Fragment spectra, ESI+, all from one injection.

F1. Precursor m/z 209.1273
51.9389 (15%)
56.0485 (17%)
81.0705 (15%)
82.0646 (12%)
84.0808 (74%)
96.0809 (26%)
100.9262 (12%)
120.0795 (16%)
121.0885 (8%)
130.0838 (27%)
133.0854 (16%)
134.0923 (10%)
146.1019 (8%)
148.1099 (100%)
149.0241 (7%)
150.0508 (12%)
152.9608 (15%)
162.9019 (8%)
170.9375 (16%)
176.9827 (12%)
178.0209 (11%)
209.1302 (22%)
Best ion formula, uncertain: C11H17N2O2+. This spectrum alone may not be enough to confirm it. Much of the strong signal is not assigned to this ion. Elutes at 3.7 min.

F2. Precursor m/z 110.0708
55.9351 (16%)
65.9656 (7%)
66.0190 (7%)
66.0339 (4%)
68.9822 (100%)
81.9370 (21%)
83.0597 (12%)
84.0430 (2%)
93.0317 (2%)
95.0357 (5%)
Best ion formula, uncertain: C5H8N3+. This spectrum alone may not be enough to confirm it. Much of the strong signal is not assigned to this ion. Elutes at 3.8 min.

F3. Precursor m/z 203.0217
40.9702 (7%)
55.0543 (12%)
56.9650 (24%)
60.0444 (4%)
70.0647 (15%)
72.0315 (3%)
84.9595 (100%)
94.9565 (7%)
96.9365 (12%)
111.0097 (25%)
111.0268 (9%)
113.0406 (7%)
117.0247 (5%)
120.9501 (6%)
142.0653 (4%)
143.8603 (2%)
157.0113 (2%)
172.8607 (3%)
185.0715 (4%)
Fragments with one fitting formula: 70.0647 C4H8N+, 55.0543 C4H7+. Elutes at 3.8 min.

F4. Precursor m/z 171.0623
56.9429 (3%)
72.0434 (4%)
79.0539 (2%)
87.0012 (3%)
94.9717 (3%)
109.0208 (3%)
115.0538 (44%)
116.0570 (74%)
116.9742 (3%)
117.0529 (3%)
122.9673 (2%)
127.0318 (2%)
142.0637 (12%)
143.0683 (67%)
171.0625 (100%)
No annotation. Elutes at 3.8 min.

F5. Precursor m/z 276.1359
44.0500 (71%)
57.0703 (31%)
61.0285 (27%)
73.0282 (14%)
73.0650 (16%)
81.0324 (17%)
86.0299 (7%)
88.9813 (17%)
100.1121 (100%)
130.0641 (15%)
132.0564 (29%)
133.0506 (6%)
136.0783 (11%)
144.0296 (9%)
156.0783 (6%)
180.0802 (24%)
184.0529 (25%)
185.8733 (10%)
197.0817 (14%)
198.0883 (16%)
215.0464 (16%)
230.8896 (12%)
Formula candidates: C12H23NO4P+ (score 0.40, explains 67%). Precursor loses C6H6 to 198.0883. Fragments with one fitting formula: 100.1121 C6H14N+, 73.0282 C3H5O2+, 61.0285 C2H5O2+, 57.0703 C4H9+, 44.0500 C2H6N+. Elutes at 3.9 min.

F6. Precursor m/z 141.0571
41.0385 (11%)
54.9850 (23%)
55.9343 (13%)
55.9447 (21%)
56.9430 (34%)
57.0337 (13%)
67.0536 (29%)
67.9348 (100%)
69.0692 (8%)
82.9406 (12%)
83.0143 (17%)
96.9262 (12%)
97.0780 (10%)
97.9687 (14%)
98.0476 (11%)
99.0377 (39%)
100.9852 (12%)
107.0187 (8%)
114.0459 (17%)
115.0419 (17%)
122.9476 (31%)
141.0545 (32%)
Precursor loses HCN to 114.0459. Elutes at 3.9 min.

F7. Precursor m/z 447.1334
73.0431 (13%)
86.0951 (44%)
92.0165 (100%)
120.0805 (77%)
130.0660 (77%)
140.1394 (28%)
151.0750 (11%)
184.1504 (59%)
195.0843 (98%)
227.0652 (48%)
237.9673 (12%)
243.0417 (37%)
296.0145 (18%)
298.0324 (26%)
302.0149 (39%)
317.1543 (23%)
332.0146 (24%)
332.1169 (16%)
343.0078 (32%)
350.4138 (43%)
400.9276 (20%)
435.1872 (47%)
Fragments with one fitting formula: 130.0660 C9H8N+, 120.0805 C8H10N+. Often a marker: 130.0660 (indole methylene), 120.0805 (phenylalanine immonium); isomers are possible. Elutes at 3.9 min.

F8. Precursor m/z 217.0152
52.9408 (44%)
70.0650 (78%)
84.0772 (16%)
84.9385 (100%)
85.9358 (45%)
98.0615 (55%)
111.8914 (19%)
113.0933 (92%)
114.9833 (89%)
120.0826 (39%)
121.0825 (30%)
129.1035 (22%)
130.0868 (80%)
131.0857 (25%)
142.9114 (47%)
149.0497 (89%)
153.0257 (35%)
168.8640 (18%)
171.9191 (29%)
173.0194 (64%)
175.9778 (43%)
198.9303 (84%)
No annotation. Elutes at 3.9 min.

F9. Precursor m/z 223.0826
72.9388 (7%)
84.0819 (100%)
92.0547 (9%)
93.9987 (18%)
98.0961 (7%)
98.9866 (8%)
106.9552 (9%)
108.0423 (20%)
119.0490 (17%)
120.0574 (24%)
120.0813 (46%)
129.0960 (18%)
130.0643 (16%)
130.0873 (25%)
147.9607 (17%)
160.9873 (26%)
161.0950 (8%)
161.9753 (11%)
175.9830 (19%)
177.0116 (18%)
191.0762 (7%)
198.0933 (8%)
Best ion formula, uncertain: C9H11N4O3+. Elutes at 4.0 min.

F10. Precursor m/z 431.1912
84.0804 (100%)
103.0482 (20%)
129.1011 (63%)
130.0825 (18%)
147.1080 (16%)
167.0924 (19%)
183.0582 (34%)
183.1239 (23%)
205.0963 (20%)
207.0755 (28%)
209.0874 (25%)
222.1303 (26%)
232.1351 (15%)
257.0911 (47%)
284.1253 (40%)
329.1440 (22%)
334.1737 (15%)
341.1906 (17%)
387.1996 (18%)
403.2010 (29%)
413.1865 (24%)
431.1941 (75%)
Precursor loses CO2 to 387.1996. Fragments with one fitting formula: 84.0804 C5H10N+. Often a marker: 84.0804 (lysine or pipecolate immonium); isomers are possible. Elutes at 4.0 min.

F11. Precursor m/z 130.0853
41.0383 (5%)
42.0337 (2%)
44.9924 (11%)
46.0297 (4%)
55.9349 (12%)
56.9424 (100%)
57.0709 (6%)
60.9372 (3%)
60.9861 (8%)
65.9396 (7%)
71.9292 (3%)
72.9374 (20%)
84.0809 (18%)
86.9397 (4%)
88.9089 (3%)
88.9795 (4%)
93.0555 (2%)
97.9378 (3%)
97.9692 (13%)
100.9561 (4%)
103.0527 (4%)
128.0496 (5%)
Best ion formula, uncertain: C6H12NO2+. This spectrum alone may not be enough to confirm it. Much of the strong signal is not assigned to this ion. Elutes at 4.0 min.

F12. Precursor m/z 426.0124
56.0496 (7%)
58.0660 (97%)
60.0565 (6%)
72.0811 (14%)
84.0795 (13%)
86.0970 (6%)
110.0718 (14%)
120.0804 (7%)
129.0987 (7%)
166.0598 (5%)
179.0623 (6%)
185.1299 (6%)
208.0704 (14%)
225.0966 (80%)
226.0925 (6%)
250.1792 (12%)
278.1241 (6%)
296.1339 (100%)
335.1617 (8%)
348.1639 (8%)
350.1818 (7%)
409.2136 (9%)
Fragments with one fitting formula: 120.0804 C8H10N+, 86.0970 C5H12N+, 84.0795 C5H10N+, 72.0811 C4H10N+, 58.0660 C3H8N+, 56.0496 C3H6N+. Elutes at 4.0 min.

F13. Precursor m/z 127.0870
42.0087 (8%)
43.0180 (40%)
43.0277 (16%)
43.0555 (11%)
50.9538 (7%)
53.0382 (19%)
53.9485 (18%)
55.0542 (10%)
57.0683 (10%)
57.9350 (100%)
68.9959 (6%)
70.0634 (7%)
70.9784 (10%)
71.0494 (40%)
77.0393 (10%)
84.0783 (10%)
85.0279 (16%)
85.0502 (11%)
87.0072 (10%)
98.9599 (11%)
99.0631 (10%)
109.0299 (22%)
Likely formula C6H10N2O ([M+H]+, ion C6H11N2O+). Much of the strong signal is not assigned to this ion. Elutes at 4.0 min.

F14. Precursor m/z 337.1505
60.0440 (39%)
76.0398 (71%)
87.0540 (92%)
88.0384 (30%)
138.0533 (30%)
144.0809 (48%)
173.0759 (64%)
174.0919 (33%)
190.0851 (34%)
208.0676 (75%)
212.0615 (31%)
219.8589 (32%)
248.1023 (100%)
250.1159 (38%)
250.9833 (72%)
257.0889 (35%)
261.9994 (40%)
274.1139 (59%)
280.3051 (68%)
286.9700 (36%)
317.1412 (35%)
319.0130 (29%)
Fragments with one fitting formula: 144.0809 C10H10N+, 88.0384 C3H6NO2+, 87.0540 C3H7N2O+, 76.0398 C2H6NO2+, 60.0440 C2H6NO+. Elutes at 4.0 min.

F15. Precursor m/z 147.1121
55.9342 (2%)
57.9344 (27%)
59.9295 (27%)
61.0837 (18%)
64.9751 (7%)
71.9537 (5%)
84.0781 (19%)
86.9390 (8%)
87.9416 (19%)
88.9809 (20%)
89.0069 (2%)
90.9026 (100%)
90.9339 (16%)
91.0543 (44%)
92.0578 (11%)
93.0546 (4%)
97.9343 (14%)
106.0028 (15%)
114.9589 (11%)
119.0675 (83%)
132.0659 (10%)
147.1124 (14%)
Unknown. Elutes at 4.0 min.

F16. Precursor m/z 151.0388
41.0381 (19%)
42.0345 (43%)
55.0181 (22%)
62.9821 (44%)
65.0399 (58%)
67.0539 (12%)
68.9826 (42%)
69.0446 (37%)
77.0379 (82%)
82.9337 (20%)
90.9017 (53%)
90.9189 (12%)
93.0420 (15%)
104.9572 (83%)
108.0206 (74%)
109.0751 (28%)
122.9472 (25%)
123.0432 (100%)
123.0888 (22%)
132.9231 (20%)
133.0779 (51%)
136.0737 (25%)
Likely formula C8H6O3 ([M+H]+, ion C8H7O3+). Much of the strong signal is not assigned to this ion. Elutes at 4.1 min.

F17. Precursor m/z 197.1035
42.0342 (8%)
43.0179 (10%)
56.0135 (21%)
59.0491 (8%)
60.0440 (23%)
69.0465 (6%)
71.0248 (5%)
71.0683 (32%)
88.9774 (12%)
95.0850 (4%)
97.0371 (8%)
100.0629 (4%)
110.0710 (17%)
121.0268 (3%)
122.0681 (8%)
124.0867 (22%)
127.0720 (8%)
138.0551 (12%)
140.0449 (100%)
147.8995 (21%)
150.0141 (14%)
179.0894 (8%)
Best ion formula, uncertain: C8H13N4O2+. Elutes at 4.1 min.
Fragment ions: 140.0449 C5H6N3O2+ (loss of C3H7N) | 138.0551 C7H8NO2+ (loss of CH5N3) | 124.0867 C6H10N3+ (loss of C2H3NO2) | 110.0710 C5H8N3+ (loss of C3H5NO2) | 71.0248 C2H3N2O+ | 60.0440 C2H6NO+ | 59.0491 C3H7O+ | 56.0135 C2H2NO+ | 43.0179 C2H3O+ | 42.0342 C2H4N+

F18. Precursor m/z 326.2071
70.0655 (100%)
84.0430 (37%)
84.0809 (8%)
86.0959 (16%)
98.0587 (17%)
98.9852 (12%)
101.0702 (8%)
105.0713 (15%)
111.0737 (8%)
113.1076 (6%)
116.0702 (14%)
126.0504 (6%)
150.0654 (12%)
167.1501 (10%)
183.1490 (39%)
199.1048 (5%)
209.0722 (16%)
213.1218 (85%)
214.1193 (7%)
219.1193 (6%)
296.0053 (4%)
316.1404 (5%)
Tentatively Ile-Pro-Pro, CCC(C)C(N)C(=O)N1CCCC1C(=O)N1CCCC1C(=O)O or a related isomer (C16H27N3O4, [M+H]+). Class: Polypeptides. Elutes at 4.1 min.
Fragment ions: 214.1193 C9H16N3O3+ | 213.1218 C10H17N2O3+ | 183.1490 C10H19N2O+ | 150.0654 C7H8N3O+ | 116.0702 C5H10NO2+ | 113.1076 C6H13N2+ | 101.0702 C4H9N2O+ | 98.0587 C5H8NO+ | 86.0959 C5H12N+ | 84.0809 C5H10N+ | 70.0655 C4H8N+
Possible structures for C16H27N3O4 [M+H]+ (probability): Ile-Pro-Pro, CCC(C)C(N)C(=O)N1CCCC1C(=O)N1CCCC1C(=O)O (53%) | Leu-Pro-Pro, CC(C)CC(N)C(=O)N1CCCC1C(=O)N1CCCC1C(=O)O (13%) | none of these (34%)

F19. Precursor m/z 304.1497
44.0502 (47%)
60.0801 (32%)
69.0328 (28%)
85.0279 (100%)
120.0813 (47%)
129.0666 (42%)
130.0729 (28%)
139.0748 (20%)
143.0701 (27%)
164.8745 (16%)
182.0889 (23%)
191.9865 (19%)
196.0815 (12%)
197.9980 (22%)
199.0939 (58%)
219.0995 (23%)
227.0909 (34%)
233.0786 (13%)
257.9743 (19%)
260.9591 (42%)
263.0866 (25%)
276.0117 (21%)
Formula candidates: C12H22N3O6+ (score 0.20, explains 70%). Fragments with one fitting formula: 120.0813 C8H10N+, 85.0279 C4H5O2+, 60.0801 C3H10N+, 44.0502 C2H6N+. Often a marker: 120.0813 (phenylalanine immonium), 85.0279 (the acylcarnitine marker); isomers are possible. Elutes at 4.1 min.

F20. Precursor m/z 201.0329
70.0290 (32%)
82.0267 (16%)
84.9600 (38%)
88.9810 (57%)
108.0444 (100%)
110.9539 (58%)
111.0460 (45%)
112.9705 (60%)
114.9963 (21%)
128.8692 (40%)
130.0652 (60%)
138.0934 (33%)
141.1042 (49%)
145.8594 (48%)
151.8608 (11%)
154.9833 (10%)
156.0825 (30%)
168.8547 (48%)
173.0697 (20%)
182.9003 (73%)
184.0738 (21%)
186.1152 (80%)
Best ion formula, uncertain: C7H9N2O3S+. Much of the strong signal is not assigned to this ion. Elutes at 4.1 min.

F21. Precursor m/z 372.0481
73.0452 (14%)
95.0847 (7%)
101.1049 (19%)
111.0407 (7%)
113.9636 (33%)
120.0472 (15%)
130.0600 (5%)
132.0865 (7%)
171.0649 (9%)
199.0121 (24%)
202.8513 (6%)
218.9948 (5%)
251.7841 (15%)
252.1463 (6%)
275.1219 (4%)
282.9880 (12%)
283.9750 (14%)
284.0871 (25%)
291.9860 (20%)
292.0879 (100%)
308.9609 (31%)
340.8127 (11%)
Best ion formula, uncertain: C12H11N7NaO4S+. Much of the strong signal is not assigned to this ion. Elutes at 4.2 min.

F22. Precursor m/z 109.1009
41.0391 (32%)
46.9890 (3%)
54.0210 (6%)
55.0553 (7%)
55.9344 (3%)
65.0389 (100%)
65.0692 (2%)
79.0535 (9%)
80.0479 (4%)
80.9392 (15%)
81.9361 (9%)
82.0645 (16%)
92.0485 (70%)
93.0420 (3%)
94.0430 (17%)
Precursor loses C5H8 to 41.0391. Fragments with one fitting formula: 65.0389 C5H5+, 55.0553 C4H7+, 41.0391 C3H5+. Elutes at 4.2 min.

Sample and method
Organism or sample type: Homo sapiens
Mass spectrometer: 6545 Q-TOF LC/MS
Method: reversed-phase LC
Dose: 5 uL injection
Data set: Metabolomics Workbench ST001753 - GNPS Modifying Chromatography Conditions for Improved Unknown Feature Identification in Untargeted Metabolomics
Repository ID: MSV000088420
